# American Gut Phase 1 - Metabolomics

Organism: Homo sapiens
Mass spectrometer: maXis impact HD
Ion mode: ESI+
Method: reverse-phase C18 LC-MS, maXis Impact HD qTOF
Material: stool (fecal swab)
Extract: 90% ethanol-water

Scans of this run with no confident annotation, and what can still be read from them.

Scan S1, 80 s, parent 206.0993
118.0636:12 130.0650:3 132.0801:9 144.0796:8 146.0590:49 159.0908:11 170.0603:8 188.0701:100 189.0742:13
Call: Fragments with one fitting formula: 144.0796 C10H10N+, 132.0801 C9H10N+, 118.0636 C8H8N+. Formula: undetermined. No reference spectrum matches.

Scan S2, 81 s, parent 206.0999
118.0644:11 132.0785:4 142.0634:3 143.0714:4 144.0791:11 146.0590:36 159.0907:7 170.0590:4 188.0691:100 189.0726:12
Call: Fragments with one fitting formula: 144.0791 C10H10N+, 118.0644 C8H8N+. Formula: undetermined. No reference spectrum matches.

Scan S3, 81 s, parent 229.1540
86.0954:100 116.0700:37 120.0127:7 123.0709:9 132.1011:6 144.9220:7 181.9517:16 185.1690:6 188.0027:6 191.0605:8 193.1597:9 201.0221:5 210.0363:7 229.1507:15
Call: Ion C11H21N2O3+, likely [M+H]+ of C11H20N2O3; structure open. Estimated probability 0.86.
Assigned peaks: 86.0954 C5H12N+; 116.0700 C5H10NO2+; 132.1011 C6H14NO2+ loss of C5H7NO; 229.1507 C11H21N2O3+ (precursor)
Structure candidates for C11H20N2O3 [M+H]+, most likely first: Leucylproline, CC(C)CC(N)C(=O)N1CCCC1C(=O)O (13%); H-Ile-Pro-OH, CCC(C)C(N)C(=O)N1CCCC1C(=O)O (5%); something else (82%)

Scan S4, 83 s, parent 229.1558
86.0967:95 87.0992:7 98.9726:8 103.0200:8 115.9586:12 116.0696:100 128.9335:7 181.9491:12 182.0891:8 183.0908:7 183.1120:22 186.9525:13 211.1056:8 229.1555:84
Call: Mass differences fit C2H6O to 183.1120. Fragments with one fitting formula: 86.0967 C5H12N+. Formula candidates: C11H21N2O3+, score 0.09. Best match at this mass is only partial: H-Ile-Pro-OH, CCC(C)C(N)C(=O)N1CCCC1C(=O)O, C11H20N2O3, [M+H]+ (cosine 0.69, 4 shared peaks).

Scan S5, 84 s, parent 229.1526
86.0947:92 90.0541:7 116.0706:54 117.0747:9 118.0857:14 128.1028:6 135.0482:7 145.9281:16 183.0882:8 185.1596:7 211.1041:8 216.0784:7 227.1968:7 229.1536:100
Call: Fragments with one fitting formula: 118.0857 C5H12NO2+, 116.0706 C5H10NO2+, 90.0541 C3H8NO2+. Formula: undetermined. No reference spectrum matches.

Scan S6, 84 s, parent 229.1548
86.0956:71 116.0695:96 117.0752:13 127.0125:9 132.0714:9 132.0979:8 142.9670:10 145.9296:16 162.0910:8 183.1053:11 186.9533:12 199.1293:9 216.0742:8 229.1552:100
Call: Fragments with one fitting formula: 116.0695 C5H10NO2+, 86.0956 C5H12N+. Formula candidates: C11H21N2O3+, score 0.21. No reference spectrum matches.

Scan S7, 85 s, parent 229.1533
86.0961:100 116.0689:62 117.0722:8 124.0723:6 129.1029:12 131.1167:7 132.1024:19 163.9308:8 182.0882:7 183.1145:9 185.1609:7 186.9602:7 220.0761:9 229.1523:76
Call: Ion formula probably C11H21N2O3+. Estimated probability 0.55.
Assigned peaks: 86.0961 C5H12N+; 116.0689 C5H10NO2+; 131.1167 C6H15N2O+ loss of C5H6O2; 229.1523 C11H21N2O3+ (precursor)
Structure candidates for C11H20N2O3 [M+H]+, most likely first: H-Ile-Pro-OH, CCC(C)C(N)C(=O)N1CCCC1C(=O)O (10%); Leucylproline, CC(C)CC(N)C(=O)N1CCCC1C(=O)O (4%); something else (86%)

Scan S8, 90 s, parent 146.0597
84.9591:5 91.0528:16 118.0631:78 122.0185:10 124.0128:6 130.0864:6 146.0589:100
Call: Ion formula C9H8NO+; adduct and structure open. This scan alone may not settle the call.

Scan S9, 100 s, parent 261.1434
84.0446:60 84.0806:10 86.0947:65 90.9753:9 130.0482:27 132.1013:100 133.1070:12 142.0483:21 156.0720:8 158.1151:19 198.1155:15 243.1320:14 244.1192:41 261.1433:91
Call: Tentatively gamma-Glutamylleucine, CC(C)CC(NC(=O)CCC(N)C(=O)O)C(=O)O or a related isomer (C11H20N2O5, [M+H]+). This scan alone may not settle the call. Estimated probability 0.54.
Assigned peaks: 84.0446 C4H6NO+; 84.0806 C5H10N+; 130.0482 C5H8NO3+; 132.1013 C6H14NO2+; 142.0483 C6H8NO3+; 243.1320 C11H19N2O4+ loss of H2O; 261.1433 C11H21N2O5+ (precursor)
Structure candidates for C11H20N2O5 [M+H]+, most likely first: gamma-Glutamylleucine, CC(C)CC(NC(=O)CCC(N)C(=O)O)C(=O)O (37%); gamma-Glu-Ile, CCC(C)C(NC(=O)CCC(N)C(=O)O)C(=O)O (21%); 2-[[(4S)-4-amino-4-carboxybutanoyl]amino]hexanoic acid, CCCCC(NC(=O)CCC(N)C(=O)O)C(=O)O (5%); something else (37%)

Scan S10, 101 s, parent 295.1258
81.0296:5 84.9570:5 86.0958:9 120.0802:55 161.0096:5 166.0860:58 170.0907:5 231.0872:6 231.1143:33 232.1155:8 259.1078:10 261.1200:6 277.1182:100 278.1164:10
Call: Fragments with one fitting formula: 170.0907 C7H12N3O2+, 166.0860 C9H12NO2+, 120.0802 C8H10N+, 86.0958 C5H12N+. Formula: undetermined. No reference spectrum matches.

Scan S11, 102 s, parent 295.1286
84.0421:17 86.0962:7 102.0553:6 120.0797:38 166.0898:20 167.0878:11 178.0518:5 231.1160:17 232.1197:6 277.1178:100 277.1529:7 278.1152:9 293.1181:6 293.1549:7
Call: Ion C14H19N2O5+, likely [M+H]+ of C14H18N2O5; structure open. Estimated probability 0.80.
Assigned peaks: 86.0962 C5H12N+; 102.0553 C4H8NO2+; 120.0797 C8H10N+; 277.1178 C14H17N2O4+ loss of H2O

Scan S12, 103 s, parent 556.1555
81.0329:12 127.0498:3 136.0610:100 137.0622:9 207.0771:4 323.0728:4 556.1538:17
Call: Tentatively Cc1cn(C2CC(OP(=O)(O)OCC3OC(n4cnc5c(N)ncnc54)CC3O)C(CO)O2)c(=O)[nH]c1=O or a related isomer (C20H26N7O10P, [M+H]+). Estimated probability 0.51.
Assigned peaks: 81.0329 C5H5O+; 136.0610 C5H6N5+; 556.1538 C20H27N7O10P+ (precursor)
Structure candidates for C20H26N7O10P [M+H]+, most likely first: Cc1cn(C2CC(OP(=O)(O)OCC3OC(n4cnc5c(N)ncnc54)CC3O)C(CO)O2)c(=O)[nH]c1=O (19%); Cc1cn(C2CC(O)C(COP(=O)(O)OC3CC(n4cnc5c(N)ncnc54)OC3CO)O2)c(=O)[nH]c1=O (9%); something else (72%)

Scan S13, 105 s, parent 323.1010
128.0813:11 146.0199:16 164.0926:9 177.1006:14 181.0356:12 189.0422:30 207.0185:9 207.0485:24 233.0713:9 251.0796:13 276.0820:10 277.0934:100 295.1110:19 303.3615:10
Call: Ion formula probably C18H15N2O4+. This scan alone may not settle the call.

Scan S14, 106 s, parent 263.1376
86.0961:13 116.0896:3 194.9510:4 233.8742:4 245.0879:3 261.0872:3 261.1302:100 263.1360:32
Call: Ion formula probably C12H20N2NaO3+. This ion alone may not settle the call.

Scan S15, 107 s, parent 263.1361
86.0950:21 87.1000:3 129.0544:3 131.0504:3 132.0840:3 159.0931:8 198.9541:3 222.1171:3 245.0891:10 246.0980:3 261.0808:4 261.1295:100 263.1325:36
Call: Ion formula probably C12H20N2NaO3+. This ion alone may not settle the call.

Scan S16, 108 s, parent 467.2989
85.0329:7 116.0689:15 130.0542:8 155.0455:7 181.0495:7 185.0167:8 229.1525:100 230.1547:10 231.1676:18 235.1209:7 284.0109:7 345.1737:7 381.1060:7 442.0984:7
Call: Fragments with one fitting formula: 116.0689 C5H10NO2+. Formula: undetermined. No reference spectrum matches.

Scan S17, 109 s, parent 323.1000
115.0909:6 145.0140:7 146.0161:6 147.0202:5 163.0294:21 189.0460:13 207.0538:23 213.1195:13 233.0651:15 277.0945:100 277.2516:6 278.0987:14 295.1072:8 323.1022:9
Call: Reads as metal adduct ion. Estimated probability 0.51.

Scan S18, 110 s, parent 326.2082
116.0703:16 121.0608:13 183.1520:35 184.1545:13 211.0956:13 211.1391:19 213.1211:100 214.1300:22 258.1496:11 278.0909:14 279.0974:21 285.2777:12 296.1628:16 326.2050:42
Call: Ion formula probably C16H28N3O4+. Estimated probability 0.58.
Assigned peaks: 116.0703 C5H10NO2+; 121.0608 C3H9N2O3+; 211.0956 C11H15O4+; 213.1211 C10H17N2O3+; 326.2050 C16H28N3O4+ (precursor)
Structure candidates for C16H27N3O4 [M+H]+, most likely first: Ile-Pro-Pro, CCC(C)C(N)C(=O)N1CCCC1C(=O)N1CCCC1C(=O)O (39%); Leu-Pro-Pro, CC(C)CC(N)C(=O)N1CCCC1C(=O)N1CCCC1C(=O)O (9%); something else (52%)

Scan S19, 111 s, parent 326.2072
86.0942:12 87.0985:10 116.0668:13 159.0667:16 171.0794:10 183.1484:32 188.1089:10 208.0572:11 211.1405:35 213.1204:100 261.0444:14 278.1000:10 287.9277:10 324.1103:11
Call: Ion formula probably C16H28N3O4+. This scan alone may not settle the call. Much of the strong signal is not assigned to this ion.

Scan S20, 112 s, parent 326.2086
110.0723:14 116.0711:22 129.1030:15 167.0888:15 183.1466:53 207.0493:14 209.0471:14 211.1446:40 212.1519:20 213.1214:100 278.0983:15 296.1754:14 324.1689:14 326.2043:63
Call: Ion formula probably C16H28N3O4+. This scan alone may not settle the call.

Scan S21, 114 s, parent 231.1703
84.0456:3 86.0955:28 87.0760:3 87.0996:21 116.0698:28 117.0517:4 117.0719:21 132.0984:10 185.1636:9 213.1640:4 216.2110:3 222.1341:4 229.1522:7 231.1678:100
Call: Ion formula C11H23N2O3+; adduct and structure open. This scan alone may not settle the call.

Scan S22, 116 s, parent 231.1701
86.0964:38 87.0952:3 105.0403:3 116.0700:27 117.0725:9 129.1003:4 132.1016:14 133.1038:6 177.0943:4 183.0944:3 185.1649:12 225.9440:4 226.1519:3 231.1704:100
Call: Ion C11H23N2O3+, likely [M+H]+ of C11H22N2O3; structure open. This scan alone may not settle the call. Estimated probability 0.93.
Assigned peaks: 86.0964 C5H12N+; 116.0700 C5H10NO2+; 132.1016 C6H14NO2+ loss of C5H9NO; 231.1704 C11H23N2O3+ (precursor)
Structure candidates for C11H22N2O3 [M+H]+, most likely first: CCCCNCC(=O)NC(C(=O)O)C(C)C (30%); Leucylvaline, CC(C)CC(N)C(=O)NC(C(=O)O)C(C)C (11%); H-Ile-Val-OH, CCC(C)C(N)C(=O)NC(C(=O)O)C(C)C (6%); Valylleucine, CC(C)CC(NC(=O)C(N)C(C)C)C(=O)O (4%); something else (49%)

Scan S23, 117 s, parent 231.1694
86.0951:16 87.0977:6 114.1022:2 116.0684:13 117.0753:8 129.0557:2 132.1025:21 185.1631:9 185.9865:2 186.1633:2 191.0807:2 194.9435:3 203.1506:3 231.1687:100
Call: Ion formula C11H23N2O3+; adduct and structure open. This scan alone may not settle the call.

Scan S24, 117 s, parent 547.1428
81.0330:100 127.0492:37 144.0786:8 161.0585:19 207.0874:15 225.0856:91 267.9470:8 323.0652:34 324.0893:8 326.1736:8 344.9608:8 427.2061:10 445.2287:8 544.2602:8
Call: Ion C20H28N4O12P+, likely [M+H]+ of C20H27N4O12P; structure open. Estimated probability 0.83.
Assigned peaks: 81.0330 C5H5O+; 127.0492 C5H7N2O2+; 225.0856 C10H13N2O4+; 267.9470 C5H3NO10P+; 344.9608 C11H6O11P+
Structure candidates for C20H27N4O12P [M+H]+, most likely first: Cc1cn(C2CC(O)C(COP(=O)(O)OC3CC(n4cc(C)c(=O)[nH]c4=O)OC3CO)O2)c(=O)[nH]c1=O (45%); Cc1cn(C2CC(OP(=O)(O)OC3CC(n4cc(C)c(=O)[nH]c4=O)OC3CO)C(CO)O2)c(=O)[nH]c1=O (18%); Cc1cn(C2CC(OP(=O)(O)OCC3(CO)Cc4c(C)c(=O)[nH]c(=O)n4CO3)C(CO)O2)c(=O)[nH]c1=O (3%); something else (34%)

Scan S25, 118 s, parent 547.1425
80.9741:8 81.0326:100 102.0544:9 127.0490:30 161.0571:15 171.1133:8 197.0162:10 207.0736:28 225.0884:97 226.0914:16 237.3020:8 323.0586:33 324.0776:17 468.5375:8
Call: Ion C20H28N4O12P+, likely [M+H]+ of C20H27N4O12P; structure open. Estimated probability 0.83.
Assigned peaks: 80.9741 H2O3P+; 81.0326 C5H5O+; 102.0544 C4H8NO2+; 127.0490 C5H7N2O2+
Structure candidates for C20H27N4O12P [M+H]+, most likely first: Cc1cn(C2CC(O)C(COP(=O)(O)OC3CC(n4cc(C)c(=O)[nH]c4=O)OC3CO)O2)c(=O)[nH]c1=O (45%); Cc1cn(C2CC(OP(=O)(O)OC3CC(n4cc(C)c(=O)[nH]c4=O)OC3CO)C(CO)O2)c(=O)[nH]c1=O (20%); something else (35%)

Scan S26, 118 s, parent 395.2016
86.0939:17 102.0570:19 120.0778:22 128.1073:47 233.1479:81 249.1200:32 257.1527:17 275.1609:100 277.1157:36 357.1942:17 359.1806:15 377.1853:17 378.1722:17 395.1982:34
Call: Mass differences fit NH3 to 378.1722, C6H10O5 to 233.1479. Formula: undetermined. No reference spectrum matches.

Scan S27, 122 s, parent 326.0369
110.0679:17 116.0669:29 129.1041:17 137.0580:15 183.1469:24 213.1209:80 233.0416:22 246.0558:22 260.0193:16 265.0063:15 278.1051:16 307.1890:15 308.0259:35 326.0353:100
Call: Ion formula probably C11H12N5O3S2+.

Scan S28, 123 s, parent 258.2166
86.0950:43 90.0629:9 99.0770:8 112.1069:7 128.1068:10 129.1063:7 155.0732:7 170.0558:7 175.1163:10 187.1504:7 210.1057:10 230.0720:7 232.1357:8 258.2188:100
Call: Fragments with one fitting formula: 128.1068 C7H14NO+, 86.0950 C5H12N+. Formula: undetermined. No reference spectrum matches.

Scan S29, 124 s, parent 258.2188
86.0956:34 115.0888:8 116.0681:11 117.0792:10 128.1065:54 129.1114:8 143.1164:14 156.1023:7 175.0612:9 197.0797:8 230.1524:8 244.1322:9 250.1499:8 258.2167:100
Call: Fragments with one fitting formula: 128.1065 C7H14NO+, 86.0956 C5H12N+. Formula: undetermined. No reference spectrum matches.
